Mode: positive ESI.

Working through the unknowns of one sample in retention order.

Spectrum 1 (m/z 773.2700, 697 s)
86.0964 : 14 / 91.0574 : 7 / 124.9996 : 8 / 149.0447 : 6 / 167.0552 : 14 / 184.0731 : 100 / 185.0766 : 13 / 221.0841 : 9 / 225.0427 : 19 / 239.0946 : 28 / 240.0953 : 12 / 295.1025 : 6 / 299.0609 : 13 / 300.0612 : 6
Small ions: 149.0447 C5H9O5+, 86.0964 C5H12N+. No confident formula. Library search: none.

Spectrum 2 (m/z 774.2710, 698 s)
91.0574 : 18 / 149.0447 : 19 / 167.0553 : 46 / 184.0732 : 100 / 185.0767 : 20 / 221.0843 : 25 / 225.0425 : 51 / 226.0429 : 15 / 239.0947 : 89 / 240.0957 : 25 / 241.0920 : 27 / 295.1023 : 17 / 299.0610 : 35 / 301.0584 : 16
Reads as siloxane background ion.

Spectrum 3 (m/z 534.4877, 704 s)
81.0700 : 18 (C6H9+) / 82.0652 : 9 (C5H8N+) / 95.0854 : 20 (C7H11+) / 109.1011 : 16 (C8H13+) / 117.0696 : 9 (C9H9+) / 119.0853 : 9 (C9H11+) / 131.0855 : 9 (C10H11+) / 159.1164 : 10 / 243.2108 : 14 (C18H27+) / 256.2630 : 24 (C16H34NO+) / 260.2368 : 100 (C18H30N+) / 278.2474 : 13 (C18H32NO+) / 352.3198 : 11 (C22H42NO2+) / 516.4777 : 18 (C34H62NO2+ (loss of H2O))
A weak lead: Cer 34:3;O2, C34H63NO3, [M+H]+.

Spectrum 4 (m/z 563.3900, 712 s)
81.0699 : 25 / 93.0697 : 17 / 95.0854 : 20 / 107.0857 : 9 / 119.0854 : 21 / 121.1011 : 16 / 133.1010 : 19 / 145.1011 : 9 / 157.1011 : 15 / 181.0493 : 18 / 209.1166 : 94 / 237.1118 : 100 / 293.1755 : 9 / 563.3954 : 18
Ion formula probably C40H51O2+. Much of the strong signal is not assigned to this ion.

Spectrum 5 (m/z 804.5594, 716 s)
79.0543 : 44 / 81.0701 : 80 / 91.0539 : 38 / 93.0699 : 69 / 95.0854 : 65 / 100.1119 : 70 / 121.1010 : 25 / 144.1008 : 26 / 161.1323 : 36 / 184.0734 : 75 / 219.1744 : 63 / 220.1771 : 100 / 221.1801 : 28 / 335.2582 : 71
Small ions: 161.1323 C12H17+, 100.1119 C6H14N+, 95.0854 C7H11+, 93.0699 C7H9+, 91.0539 C7H7+, 81.0701 C6H9+, 79.0543 C6H7+. No confident formula. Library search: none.

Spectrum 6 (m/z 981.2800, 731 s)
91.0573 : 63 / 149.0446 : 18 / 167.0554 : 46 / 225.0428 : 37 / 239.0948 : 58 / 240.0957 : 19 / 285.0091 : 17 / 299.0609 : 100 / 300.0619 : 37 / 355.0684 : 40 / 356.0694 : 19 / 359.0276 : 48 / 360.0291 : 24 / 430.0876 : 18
Small ions: 149.0446 C5H9O5+. No confident formula. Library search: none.

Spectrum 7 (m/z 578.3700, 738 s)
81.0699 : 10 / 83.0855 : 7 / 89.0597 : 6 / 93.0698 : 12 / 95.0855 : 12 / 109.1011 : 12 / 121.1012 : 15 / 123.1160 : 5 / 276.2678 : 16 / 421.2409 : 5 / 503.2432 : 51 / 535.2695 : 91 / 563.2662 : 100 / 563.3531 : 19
Small ions: 109.1011 C8H13+, 95.0855 C7H11+, 93.0698 C7H9+, 89.0597 C4H9O2+, 83.0855 C6H11+, 81.0699 C6H9+. No confident formula. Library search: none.

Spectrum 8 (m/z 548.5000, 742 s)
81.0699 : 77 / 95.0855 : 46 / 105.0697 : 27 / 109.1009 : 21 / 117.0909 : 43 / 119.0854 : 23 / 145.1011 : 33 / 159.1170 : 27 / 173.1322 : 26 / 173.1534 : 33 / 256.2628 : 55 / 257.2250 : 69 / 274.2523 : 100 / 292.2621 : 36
Small ions: 173.1534 C10H21O2+, 173.1322 C13H17+, 119.0854 C9H11+, 117.0909 C6H13O2+, 109.1009 C8H13+, 105.0697 C8H9+, 95.0855 C7H11+, 81.0699 C6H9+. No confident formula. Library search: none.

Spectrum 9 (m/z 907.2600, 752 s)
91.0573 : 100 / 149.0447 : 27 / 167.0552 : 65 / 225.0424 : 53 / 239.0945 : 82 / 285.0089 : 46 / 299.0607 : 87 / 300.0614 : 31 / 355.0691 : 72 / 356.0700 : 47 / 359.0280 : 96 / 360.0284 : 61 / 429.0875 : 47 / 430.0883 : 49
Reads as siloxane background ion.

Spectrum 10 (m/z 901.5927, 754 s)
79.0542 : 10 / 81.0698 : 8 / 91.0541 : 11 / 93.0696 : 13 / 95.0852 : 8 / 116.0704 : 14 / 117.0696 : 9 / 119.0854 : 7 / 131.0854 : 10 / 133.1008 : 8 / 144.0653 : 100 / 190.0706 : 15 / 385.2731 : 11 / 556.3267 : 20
Small ions: 144.0653 C6H10NO3+, 131.0854 C10H11+, 119.0854 C9H11+, 117.0696 C9H9+, 116.0704 C5H10NO2+, 95.0852 C7H11+, 93.0696 C7H9+, 91.0541 C7H7+, 81.0698 C6H9+, 79.0542 C6H7+. No confident formula. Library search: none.

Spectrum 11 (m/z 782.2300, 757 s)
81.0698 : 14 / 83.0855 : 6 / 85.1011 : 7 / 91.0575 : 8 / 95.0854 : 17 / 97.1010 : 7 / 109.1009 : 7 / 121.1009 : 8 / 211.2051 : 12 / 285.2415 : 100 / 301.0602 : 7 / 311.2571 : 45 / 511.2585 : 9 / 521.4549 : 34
Small ions: 109.1009 C8H13+, 97.1010 C7H13+, 95.0854 C7H11+, 85.1011 C6H13+, 83.0855 C6H11+, 81.0698 C6H9+. No confident formula. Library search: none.

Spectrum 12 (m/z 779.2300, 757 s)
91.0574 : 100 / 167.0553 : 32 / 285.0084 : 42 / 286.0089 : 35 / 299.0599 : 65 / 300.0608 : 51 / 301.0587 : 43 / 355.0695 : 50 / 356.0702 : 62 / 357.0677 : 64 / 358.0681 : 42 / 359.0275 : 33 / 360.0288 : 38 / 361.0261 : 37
No confident formula. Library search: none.

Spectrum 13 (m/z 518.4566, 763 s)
81.0699 : 13 (C6H9+) / 93.0698 : 11 (C7H9+) / 94.0651 : 9 (C6H8N+) / 95.0854 : 11 (C7H11+) / 119.0855 : 10 (C9H11+) / 121.1010 : 9 / 238.2167 : 13 (C15H28NO+) / 262.2523 : 100 (C18H32N+) / 276.2676 : 13 (C19H34N+) / 280.2622 : 16 (C18H34NO+) / 454.4402 : 18 (C32H56N+ (loss of CH2O2 + H2O)) / 470.4352 : 20 (C32H56NO+ (loss of CH4O2)) / 482.4342 : 18 (C33H56NO+ (loss of 2 H2O)) / 500.4428 : 11
Probably Cer 33:4;O2, C33H59NO3, as [M+H]+.

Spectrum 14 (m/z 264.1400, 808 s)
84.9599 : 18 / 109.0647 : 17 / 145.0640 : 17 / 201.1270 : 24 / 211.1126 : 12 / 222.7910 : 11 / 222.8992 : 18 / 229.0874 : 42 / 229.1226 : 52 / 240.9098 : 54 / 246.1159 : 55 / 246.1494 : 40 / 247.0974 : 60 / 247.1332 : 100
Small ions: 109.0647 C7H9O+. No confident formula. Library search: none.

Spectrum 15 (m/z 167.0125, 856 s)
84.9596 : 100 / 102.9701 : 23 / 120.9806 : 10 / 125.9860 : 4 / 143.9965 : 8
Reads as inorganic or metal-containing ion.

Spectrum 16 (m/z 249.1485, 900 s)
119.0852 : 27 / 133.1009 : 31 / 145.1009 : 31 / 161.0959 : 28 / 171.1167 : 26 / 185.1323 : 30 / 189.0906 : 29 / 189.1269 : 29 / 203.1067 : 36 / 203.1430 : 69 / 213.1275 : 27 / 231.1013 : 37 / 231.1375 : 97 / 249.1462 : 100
Neutral losses: H2O to 231.1375, CH2O2 to 203.1430, C2H6O to 203.1067, CH2O2 + H2O to 185.1323. Small ions: 171.1167 C13H15+, 119.0852 C9H11+. No confident formula. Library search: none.
